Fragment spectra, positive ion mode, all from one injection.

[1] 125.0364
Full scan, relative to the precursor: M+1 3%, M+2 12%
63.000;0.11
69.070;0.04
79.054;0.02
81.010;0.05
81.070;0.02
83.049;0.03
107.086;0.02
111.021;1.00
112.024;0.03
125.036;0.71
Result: Ion formula probably C3H10O3P+. Elutes at 4.6 min. Energy setting: 53.
Annotated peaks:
  125.036: precursor
  111.021: C2H8O3P+ (loss of CH2)
Candidates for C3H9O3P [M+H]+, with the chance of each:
  51% Dimethyl methylphosphonate, COP(C)(=O)OC
  49% other

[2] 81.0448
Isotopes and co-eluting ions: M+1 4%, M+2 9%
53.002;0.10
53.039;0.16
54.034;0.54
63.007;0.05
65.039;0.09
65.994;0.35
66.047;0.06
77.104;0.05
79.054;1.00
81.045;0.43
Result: Ion formula probably C4H5N2+. This spectrum alone may not be enough to confirm it. Elutes at 4.6 min. Energy setting: 53.

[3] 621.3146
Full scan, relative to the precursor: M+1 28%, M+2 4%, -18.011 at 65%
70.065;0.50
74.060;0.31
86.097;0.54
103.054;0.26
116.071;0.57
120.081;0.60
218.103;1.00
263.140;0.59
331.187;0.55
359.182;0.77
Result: Ion C30H45N4O10+, likely [M+H]+ of C30H44N4O10; structure open. Elutes at 4.6 min. Energy setting: 53.
Annotated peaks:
  359.182: C16H27N2O7+
  331.187: C15H27N2O6+
  263.140: C14H19N2O3+
  218.103: C9H16NO5+
  120.081: C8H10N+
  116.071: C5H10NO2+
  103.054: C8H7+
  86.097: C5H12N+
  74.060: C3H8NO+
  70.065: C4H8N+

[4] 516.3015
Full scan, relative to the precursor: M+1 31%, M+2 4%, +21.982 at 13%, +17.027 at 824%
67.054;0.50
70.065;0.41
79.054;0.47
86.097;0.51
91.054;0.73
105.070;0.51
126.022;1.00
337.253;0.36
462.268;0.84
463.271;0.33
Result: [M+H]+ of C26H45NO7S; a weak lead is taurohyocholic acid, CC(CCC(=O)NCCS(=O)(=O)O)C1CCC2C3C(O)C(O)C4CC(O)CCC4(C)C3CCC12C or something close to it. Likely class: Steroids and steroid derivatives. Elutes at 4.6 min. Energy setting: 53.
Annotated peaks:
  462.268: C26H40NO4S+ (loss of 3 H2O)
  337.253: C24H33O+
  126.022: C2H8NO3S+
  105.070: C8H9+
  91.054: C7H7+
  86.097: C5H12N+
  79.054: C6H7+
  70.065: C4H8N+
  67.054: C5H7+
Candidates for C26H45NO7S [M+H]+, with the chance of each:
  8% CC(CCC(=O)NCCS(=O)(=O)O)C1CCC2C3(O)CCC4CC(O)CCC4(C)C3CC(O)C12C
  3% taurohyocholic acid, CC(CCC(=O)NCCS(=O)(=O)O)C1CCC2C3C(O)C(O)C4CC(O)CCC4(C)C3CCC12C
  89% other

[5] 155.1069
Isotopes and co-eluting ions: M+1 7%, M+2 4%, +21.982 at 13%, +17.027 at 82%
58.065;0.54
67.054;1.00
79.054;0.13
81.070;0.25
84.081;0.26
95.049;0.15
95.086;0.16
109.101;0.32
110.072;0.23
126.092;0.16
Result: Precursor loses CH2O2 to 109.101, C2H4O2 to 95.086. Small ions: 126.092 C7H12NO+, 110.072 C5H8N3+, 109.101 C8H13+, 95.086 C7H11+, 95.049 C6H7O+, 84.081 C5H10N+, 81.070 C6H9+, 79.054 C6H7+, 67.054 C5H7+. Elutes at 4.6 min. Energy setting: 53.

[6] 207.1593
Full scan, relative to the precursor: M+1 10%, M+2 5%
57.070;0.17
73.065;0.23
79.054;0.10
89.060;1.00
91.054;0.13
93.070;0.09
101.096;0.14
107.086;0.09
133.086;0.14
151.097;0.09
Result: Tentatively Triethylene glycol monobutyl ether, CCCCOCCOCCOCCO (C10H22O4, [M+H]+). Likely class: Organooxygen compounds. Elutes at 4.6 min. Energy setting: 53.
Annotated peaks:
  151.097: C6H15O4+ (loss of C4H8)
  133.086: C6H13O3+ (loss of C4H10O)
  107.086: C8H11+
  101.096: C6H13O+
  93.070: C7H9+
  91.054: C7H7+
  89.060: C4H9O2+
  79.054: C6H7+
  73.065: C4H9O+
  57.070: C4H9+
Candidates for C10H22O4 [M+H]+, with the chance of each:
  65% Triethylene glycol monobutyl ether, CCCCOCCOCCOCCO
  35% other

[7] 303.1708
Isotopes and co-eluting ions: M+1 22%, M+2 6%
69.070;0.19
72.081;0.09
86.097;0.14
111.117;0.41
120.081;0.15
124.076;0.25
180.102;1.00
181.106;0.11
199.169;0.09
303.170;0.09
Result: Ion formula probably C17H23N2O3+. This spectrum alone may not be enough to confirm it. Elutes at 4.6 min. Energy setting: 53.
Annotated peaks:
  303.170: precursor
  180.102: C10H14NO2+
  124.076: C7H10NO+
  120.081: C8H10N+
  111.117: C8H15+
  86.097: C5H12N+
  72.081: C4H10N+
  69.070: C5H9+
Candidates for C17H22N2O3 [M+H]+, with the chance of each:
  15% CCC1=C(C)C(=O)NC1=Cc1[nH]c(C)c(CCC(=O)O)c1C
  3% CCC1=C(CC)C(=Cc2[nH]cc(CCC(=O)O)c2C)NC1=O
  82% other

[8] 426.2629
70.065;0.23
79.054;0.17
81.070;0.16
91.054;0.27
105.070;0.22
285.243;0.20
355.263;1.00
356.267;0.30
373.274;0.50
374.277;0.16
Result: Small ions: 105.070 C8H9+, 91.054 C7H7+, 81.070 C6H9+, 79.054 C6H7+, 70.065 C4H8N+. The spectrum may be mixed. Elutes at 4.7 min. Energy setting: 53.

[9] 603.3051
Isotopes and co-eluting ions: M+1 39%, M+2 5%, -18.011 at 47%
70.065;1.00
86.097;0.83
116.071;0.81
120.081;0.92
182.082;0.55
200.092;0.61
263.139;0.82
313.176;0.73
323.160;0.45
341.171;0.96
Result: Ion formula probably C30H43N4O9+. This ion alone may not settle the call. Elutes at 4.7 min. Energy setting: 53.
Annotated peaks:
  341.171: C16H25N2O6+
  323.160: C16H23N2O5+
  313.176: C15H25N2O5+
  263.139: C14H19N2O3+
  200.092: C9H14NO4+
  182.082: C9H12NO3+
  120.081: C8H10N+
  116.071: C5H10NO2+
  86.097: C5H12N+
  70.065: C4H8N+

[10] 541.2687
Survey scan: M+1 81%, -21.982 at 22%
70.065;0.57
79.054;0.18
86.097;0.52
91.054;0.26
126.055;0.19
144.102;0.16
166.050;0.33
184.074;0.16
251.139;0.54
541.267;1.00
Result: Small ions: 144.102 C7H14NO2+, 126.055 C6H8NO2+, 91.054 C7H7+, 86.097 C5H12N+, 79.054 C6H7+, 70.065 C4H8N+. Elutes at 4.7 min. Energy setting: 53.

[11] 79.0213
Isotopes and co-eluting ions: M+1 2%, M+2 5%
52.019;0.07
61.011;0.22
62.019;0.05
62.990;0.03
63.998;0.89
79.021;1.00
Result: [M+H]+ of C2H6OS; probably Dimethyl sulfoxide, C[S+](C)[O-] or a near isomer. Elutes at 4.7 min. Energy setting: 53.
Annotated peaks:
  79.021: precursor
  61.011: C2H5S+ (loss of H2O)
Candidates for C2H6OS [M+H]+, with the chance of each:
  39% Dimethyl sulfoxide, C[S+](C)[O-]
  61% other

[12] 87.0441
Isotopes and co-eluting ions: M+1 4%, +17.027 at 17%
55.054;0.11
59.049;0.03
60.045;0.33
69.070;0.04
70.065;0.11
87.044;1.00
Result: Small ions: 59.049 C3H7O+, 55.054 C4H7+. Elutes at 4.7 min. Energy setting: 53.

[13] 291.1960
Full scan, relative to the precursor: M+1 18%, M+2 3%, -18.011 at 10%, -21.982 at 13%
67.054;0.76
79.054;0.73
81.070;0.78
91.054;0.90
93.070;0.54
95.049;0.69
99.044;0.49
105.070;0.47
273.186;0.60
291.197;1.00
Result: Precursor loses H2O to 273.186. Small ions: 105.070 C8H9+, 99.044 C5H7O2+, 95.049 C6H7O+, 93.070 C7H9+, 91.054 C7H7+, 81.070 C6H9+, 79.054 C6H7+, 67.054 C5H7+. Elutes at 4.7 min. Energy setting: 53.

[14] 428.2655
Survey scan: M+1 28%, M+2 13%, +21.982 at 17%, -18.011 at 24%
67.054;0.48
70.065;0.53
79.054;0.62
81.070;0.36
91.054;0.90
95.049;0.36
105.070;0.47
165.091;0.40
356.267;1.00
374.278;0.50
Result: Ion formula probably C22H38NO7+. Elutes at 4.7 min. Energy setting: 53.
Annotated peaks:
  165.091: C10H13O2+
  105.070: C8H9+
  95.049: C6H7O+
  91.054: C7H7+
  81.070: C6H9+
  79.054: C6H7+
  70.065: C4H8N+
  67.054: C5H7+

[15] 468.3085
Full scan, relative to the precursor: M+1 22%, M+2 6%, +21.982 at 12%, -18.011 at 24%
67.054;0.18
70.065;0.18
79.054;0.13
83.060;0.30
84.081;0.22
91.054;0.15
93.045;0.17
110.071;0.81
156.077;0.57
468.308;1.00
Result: Ion formula probably C24H42N3O6+. Likely class: Carboxylic acids and derivatives. Elutes at 4.7 min. Energy setting: 53.
Annotated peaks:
  468.308: precursor
  156.077: C6H10N3O2+
  110.071: C5H8N3+
  93.045: C5H5N2+
  91.054: C7H7+
  84.081: C5H10N+
  83.060: C4H7N2+
  79.054: C6H7+
  70.065: C4H8N+
  67.054: C5H7+

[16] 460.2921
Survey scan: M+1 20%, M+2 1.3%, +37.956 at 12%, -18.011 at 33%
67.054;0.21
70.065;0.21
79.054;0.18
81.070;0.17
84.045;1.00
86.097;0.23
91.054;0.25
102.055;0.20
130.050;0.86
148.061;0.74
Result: Ion C23H42NO8+, likely [M+H]+ of C23H41NO8; structure open. Likely class: Carboxylic acids and derivatives. Elutes at 4.7 min. Energy setting: 53.
Annotated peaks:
  148.061: C5H10NO4+
  130.050: C5H8NO3+
  102.055: C4H8NO2+
  91.054: C7H7+
  86.097: C5H12N+
  84.045: C4H6NO+
  81.070: C6H9+
  79.054: C6H7+
  70.065: C4H8N+
  67.054: C5H7+

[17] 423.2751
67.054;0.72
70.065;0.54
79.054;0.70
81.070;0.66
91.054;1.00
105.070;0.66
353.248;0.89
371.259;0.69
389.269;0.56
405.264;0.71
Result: Precursor loses H2O to 405.264. Small ions: 105.070 C8H9+, 91.054 C7H7+, 81.070 C6H9+, 79.054 C6H7+, 70.065 C4H8N+, 67.054 C5H7+. The spectrum may be mixed. Elutes at 4.7 min. Energy setting: 53.

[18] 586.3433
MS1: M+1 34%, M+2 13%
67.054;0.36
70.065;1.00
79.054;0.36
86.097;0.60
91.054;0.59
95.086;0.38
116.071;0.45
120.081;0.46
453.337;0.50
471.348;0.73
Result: Ion formula probably C26H52NO13+. This spectrum alone may not be enough to confirm it. Elutes at 4.7 min. Energy setting: 53.
Annotated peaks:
  95.086: C7H11+
  91.054: C7H7+
  79.054: C6H7+
  67.054: C5H7+

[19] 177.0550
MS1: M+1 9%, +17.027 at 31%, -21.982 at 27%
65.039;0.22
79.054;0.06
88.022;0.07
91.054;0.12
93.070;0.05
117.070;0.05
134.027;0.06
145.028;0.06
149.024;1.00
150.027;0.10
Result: Ion C10H9O3+, likely [M+H]+ of C10H8O3; structure open. Elutes at 4.8 min. Energy setting: 53.
Annotated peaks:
  149.024: C8H5O3+ (loss of C2H4)
  145.028: C9H5O2+ (loss of CH4O)
  93.070: C7H9+ (loss of C3O3)
  91.054: C7H7+ (loss of C3H2O3)
  79.054: C6H7+ (loss of C4H2O3)
  65.039: C5H5+

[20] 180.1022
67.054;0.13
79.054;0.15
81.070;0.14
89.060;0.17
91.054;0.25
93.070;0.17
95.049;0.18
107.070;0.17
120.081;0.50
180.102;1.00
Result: Ion C10H14NO2+, likely [M+H]+ of C10H13NO2; structure open. The spectrum may be mixed. Elutes at 4.8 min. Energy setting: 53.
Annotated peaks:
  180.102: precursor
  120.081: C8H10N+ (loss of C2H4O2)
  95.049: C6H7O+ (loss of C4H7NO)
  93.070: C7H9+ (loss of C3H5NO2)
  91.054: C7H7+ (loss of C3H7NO2)
  81.070: C6H9+ (loss of C4H5NO2)
  79.054: C6H7+
  67.054: C5H7+

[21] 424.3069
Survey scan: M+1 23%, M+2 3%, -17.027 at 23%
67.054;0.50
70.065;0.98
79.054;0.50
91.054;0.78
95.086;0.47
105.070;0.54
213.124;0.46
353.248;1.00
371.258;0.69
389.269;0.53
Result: Ion formula probably C24H42NO5+. Elutes at 4.8 min. Energy setting: 53.
Annotated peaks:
  389.269: C24H37O4+ (loss of H2O + NH3)
  371.258: C24H35O3+ (loss of 2 H2O + NH3)
  353.248: C24H33O2+ (loss of H9NO3)
  105.070: C8H9+
  95.086: C7H11+
  91.054: C7H7+
  79.054: C6H7+
  70.065: C4H8N+
  67.054: C5H7+

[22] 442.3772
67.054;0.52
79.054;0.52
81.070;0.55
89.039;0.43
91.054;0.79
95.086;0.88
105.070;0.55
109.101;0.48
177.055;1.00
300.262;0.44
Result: Small ions: 109.101 C8H13+, 105.070 C8H9+, 95.086 C7H11+, 91.054 C7H7+, 89.039 C7H5+, 81.070 C6H9+, 79.054 C6H7+, 67.054 C5H7+. The spectrum may be mixed. Elutes at 4.8 min. Energy setting: 53.

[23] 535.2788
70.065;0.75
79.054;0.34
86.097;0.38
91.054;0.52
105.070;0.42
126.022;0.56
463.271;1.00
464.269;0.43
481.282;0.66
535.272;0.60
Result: Small ions: 105.070 C8H9+, 91.054 C7H7+, 86.097 C5H12N+, 79.054 C6H7+, 70.065 C4H8N+. The spectrum may be mixed. Elutes at 4.8 min. Energy setting: 53.

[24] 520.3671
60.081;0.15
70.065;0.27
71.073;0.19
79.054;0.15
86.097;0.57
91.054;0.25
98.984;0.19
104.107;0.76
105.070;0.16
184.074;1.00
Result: Small ions: 105.070 C8H9+, 104.107 C5H14NO+, 91.054 C7H7+, 86.097 C5H12N+, 79.054 C6H7+, 70.065 C4H8N+, 60.081 C3H10N+. The spectrum may be mixed. Elutes at 4.8 min. Energy setting: 53.

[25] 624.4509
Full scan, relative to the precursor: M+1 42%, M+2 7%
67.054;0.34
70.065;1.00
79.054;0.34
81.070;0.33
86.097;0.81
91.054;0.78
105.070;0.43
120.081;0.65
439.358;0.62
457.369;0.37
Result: Ion formula probably C35H62NO8+. Elutes at 4.8 min. Energy setting: 53.
Annotated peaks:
  457.369: C30H49O3+
  105.070: C8H9+
  91.054: C7H7+
  81.070: C6H9+
  79.054: C6H7+
  67.054: C5H7+

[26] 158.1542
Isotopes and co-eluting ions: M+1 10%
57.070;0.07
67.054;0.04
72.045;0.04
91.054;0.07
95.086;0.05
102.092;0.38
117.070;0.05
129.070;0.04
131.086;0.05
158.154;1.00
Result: Ion C9H20NO+, likely [M+H]+ of C9H19NO; structure open. Elutes at 4.8 min. Energy setting: 53.
Annotated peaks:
  158.154: precursor
  102.092: C5H12NO+ (loss of C4H8)
  95.086: C7H11+ (loss of C2H9NO)
  72.045: C3H6NO+ (loss of C6H14)
  67.054: C5H7+ (loss of C4H13NO)
  57.070: C4H9+

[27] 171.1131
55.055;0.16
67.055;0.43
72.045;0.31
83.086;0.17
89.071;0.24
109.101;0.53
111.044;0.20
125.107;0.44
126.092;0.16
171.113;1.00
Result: Ion C8H15N2O2+, likely [M+H]+ of C8H14N2O2; structure open. The spectrum may be mixed. Elutes at 4.8 min. Energy setting: 53.
Annotated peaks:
  171.113: precursor
  126.092: C7H12NO+ (loss of CH3NO)
  125.107: C7H13N2+ (loss of CH2O2)
  111.044: C6H7O2+ (loss of C2H8N2)
  89.071: C3H9N2O+ (loss of C5H6O)
  83.086: C6H11+ (loss of C2H4N2O2)
  72.045: C3H6NO+ (loss of C5H9NO)
  67.055: C5H7+
  55.055: C4H7+

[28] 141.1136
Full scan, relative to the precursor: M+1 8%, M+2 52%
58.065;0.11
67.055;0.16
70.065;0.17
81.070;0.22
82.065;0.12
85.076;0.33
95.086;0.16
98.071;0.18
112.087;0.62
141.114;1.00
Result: [M+H]+ of C6H12N4, probably Methenamine, C1N2CN3CN1CN(C2)C3. Elutes at 4.8 min. Energy setting: 53.
Annotated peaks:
  141.114: precursor
  112.087: C5H10N3+ (loss of CH3N)
  98.071: C4H8N3+ (loss of C2H5N)
  85.076: C4H9N2+ (loss of C2H4N2)
  82.065: C5H8N+ (loss of CH5N3)
  70.065: C4H8N+ (loss of C2H5N3)
  58.065: C3H8N+ (loss of C3H5N3)
Candidates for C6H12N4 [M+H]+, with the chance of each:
  78% Methenamine, C1N2CN3CN1CN(C2)C3
  7% 1,3,5,7-tetrazatricyclo[5.1.1.13,5]decane, C1N2CN1CN1CN(C1)C2
  3% 1,2,3,4,5,6,7,8-octahydropyrazino[2,3-b]pyrazine, C1CNC2=C(N1)NCCN2
  12% other

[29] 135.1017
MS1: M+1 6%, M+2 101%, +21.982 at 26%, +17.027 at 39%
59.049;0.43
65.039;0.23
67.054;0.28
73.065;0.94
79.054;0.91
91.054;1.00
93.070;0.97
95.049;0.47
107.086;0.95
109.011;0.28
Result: Ion C6H15O3+, likely [M+H]+ of C6H14O3; structure open. Elutes at 4.8 min. Energy setting: 53.

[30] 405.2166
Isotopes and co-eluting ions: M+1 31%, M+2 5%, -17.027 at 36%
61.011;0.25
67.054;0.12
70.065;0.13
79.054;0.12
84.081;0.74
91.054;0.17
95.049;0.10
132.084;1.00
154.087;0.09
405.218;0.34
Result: Small ions: 154.087 C8H12NO2+, 95.049 C6H7O+, 91.054 C7H7+, 84.081 C5H10N+, 79.054 C6H7+, 70.065 C4H8N+, 67.054 C5H7+. Candidate ion formulas, none certain: C17H33N4O5S+ (97% of fragment height). Elutes at 4.9 min. Energy setting: 53.

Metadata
Organism listed for the study: Mus musculus
MS platform: Thermo Q Exactive Orbitrap
Preparation in this study: Stool homogenized in 50% acetonitrile, extracted with cold methanol containing labelled internal standards; 10 uL injected on HILIC (ZIC-pHILIC) LC-MS, Q Exactive Orbitrap, full scan with polarity switching, 85-1275 m/z; IDEOM processing.
This injection: material: Feces; chromatography: HILIC; Merck SeQuant ZIC-pHILIC (150 x 2.1mm,5um)
Dataset: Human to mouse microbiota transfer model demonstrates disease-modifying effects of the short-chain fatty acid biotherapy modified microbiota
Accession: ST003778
